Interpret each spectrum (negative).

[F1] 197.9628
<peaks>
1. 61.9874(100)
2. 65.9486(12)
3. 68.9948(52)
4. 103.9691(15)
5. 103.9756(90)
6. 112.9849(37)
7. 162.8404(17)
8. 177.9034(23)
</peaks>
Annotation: Probably not a sample metabolite as such: salt cluster ion, C2NO5F3Na-. Confidence 0.97. RT 218 s. Energy setting: 57.

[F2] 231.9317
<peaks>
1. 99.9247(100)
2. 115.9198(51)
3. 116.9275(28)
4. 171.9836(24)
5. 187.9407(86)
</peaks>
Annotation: Reads as inorganic or metal-containing ion. Confidence 0.65. RT 220 s. Energy setting: 57.

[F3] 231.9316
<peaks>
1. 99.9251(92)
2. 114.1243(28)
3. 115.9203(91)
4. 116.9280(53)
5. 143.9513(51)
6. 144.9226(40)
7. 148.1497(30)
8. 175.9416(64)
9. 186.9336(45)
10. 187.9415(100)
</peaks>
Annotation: Reads as inorganic or metal-containing ion. Confidence 0.80. RT 215 s. Energy setting: 57.

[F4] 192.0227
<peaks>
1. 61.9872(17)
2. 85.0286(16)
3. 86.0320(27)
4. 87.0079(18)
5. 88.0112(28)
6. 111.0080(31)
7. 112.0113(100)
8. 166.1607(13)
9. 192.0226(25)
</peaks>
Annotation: The ion is C6H7O7-. What was isolated is the M+1 isotope of that ion. RT 212 s. Energy setting: 57.

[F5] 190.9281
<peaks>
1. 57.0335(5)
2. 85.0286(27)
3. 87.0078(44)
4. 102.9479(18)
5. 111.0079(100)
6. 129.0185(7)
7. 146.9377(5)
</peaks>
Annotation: Reads as inorganic or metal-containing ion. A better scan would help confirm this. Confidence 0.78. The spectrum may be mixed. RT 216 s. Energy setting: 57.

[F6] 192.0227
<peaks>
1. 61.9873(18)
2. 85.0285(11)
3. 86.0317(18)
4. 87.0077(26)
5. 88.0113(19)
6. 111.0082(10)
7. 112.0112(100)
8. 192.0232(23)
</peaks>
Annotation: The ion is C6H7O7-. What was isolated is the M+1 isotope of that ion. RT 216 s. Energy setting: 57.

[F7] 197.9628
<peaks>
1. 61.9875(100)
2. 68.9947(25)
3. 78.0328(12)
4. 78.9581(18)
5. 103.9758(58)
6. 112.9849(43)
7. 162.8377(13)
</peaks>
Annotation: Probably not a sample metabolite as such: salt cluster ion, C2NO5F3Na-. Confidence 0.97. RT 214 s. Energy setting: 57.

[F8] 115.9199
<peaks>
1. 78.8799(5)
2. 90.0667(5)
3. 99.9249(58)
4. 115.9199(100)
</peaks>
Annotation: Reads as inorganic or metal-containing ion. A better scan would help confirm this. Confidence 0.78. The spectrum may be mixed. RT 218 s. Energy setting: 57.

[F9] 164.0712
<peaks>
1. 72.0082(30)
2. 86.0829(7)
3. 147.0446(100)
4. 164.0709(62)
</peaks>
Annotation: C9H10NO2-; most likely C9H11NO2 as [M-H]-. No structure assigned. Confidence 0.78. RT 220 s. Energy setting: 57.
Possible structures for C9H11NO2 [M-H]- (probability): Phenylalanine, NC(Cc1ccccc1)C(=O)O 30% | other 70%
Annotated peaks: m/z 164.0709 C9H10NO2- (precursor) | m/z 147.0446 C9H7O2- loss of NH3 | m/z 72.0082 C2H2NO2- loss of C7H8

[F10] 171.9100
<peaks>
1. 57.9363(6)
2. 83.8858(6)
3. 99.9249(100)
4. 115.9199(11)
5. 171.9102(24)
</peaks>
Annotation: Reads as inorganic or metal-containing ion. Confidence 0.65. RT 219 s. Energy setting: 57.

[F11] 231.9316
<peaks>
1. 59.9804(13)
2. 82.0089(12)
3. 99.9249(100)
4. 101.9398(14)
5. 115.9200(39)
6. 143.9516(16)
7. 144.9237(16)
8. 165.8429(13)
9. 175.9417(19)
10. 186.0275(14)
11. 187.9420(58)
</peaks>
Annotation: Reads as inorganic or metal-containing ion. Confidence 0.80. RT 211 s. Energy setting: 57.

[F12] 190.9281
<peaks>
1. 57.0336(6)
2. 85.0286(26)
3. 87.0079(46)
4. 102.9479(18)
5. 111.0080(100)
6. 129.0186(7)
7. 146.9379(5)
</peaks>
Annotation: Reads as inorganic or metal-containing ion. A better scan would help confirm this. Confidence 0.78. The spectrum may be mixed. RT 211 s. Energy setting: 57.

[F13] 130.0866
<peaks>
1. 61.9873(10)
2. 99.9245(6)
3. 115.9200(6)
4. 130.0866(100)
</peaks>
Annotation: Ion formula probably C6H12NO2-. RT 217 s. Energy setting: 57.

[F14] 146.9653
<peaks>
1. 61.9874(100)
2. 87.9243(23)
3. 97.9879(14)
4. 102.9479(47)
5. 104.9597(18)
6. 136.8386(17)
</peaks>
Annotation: Reads as inorganic or metal-containing ion. A better scan would help confirm this. Confidence 0.78. The spectrum may be mixed. RT 215 s. Energy setting: 57.

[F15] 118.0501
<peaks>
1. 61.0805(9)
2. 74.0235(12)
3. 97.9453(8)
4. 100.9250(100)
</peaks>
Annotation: The ion is C4H8NO3-. A better scan would help confirm this. The spectrum may be mixed. RT 215 s. Energy setting: 57.

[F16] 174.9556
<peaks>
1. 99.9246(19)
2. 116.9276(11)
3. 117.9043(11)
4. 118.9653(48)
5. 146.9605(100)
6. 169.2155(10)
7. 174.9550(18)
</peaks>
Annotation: Probably not a sample metabolite as such: calcium adduct ion, CaC3H3O6-. Confidence 0.89. RT 211 s. Energy setting: 57.

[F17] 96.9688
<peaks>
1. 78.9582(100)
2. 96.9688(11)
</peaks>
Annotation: Ion formula probably CH2ClO3-. A better scan would help confirm this. Confidence 0.79. RT 217 s. Energy setting: 57.
Annotated peaks: m/z 96.9688 CH2ClO3- (precursor) | m/z 78.9582 CClO2- loss of H2O

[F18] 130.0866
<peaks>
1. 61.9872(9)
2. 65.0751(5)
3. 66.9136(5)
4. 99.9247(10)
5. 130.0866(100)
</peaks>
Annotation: Ion formula probably C6H12NO2-. RT 213 s. Energy setting: 57.

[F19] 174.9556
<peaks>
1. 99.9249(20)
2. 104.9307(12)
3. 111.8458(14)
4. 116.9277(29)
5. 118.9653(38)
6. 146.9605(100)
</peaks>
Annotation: Reads as inorganic or metal-containing ion. Confidence 0.80. RT 215 s. Energy setting: 57.

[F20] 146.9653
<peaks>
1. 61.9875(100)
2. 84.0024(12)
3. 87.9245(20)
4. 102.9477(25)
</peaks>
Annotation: Reads as inorganic or metal-containing ion. A better scan would help confirm this. Confidence 0.78. The spectrum may be mixed. RT 219 s. Energy setting: 57.

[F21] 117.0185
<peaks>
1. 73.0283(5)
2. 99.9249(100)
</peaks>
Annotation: The ion is C4H5O4-. The spectrum may be mixed. RT 213 s. Energy setting: 57.

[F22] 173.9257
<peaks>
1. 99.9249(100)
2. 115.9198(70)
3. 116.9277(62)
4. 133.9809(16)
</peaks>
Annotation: Reads as metal adduct ion. Confidence 0.86. RT 214 s. Energy setting: 57.

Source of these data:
Acquired on: Thermo Q Exactive HF hybrid Orbitrap
Treatment: Trihexyphenidylhydrochloride
Medium: Brain Heart Infusion
Material: bacterial growth medium
Dose: 20 µM
Run type: medium control
Run details: sample source: bacterial growth media
Study: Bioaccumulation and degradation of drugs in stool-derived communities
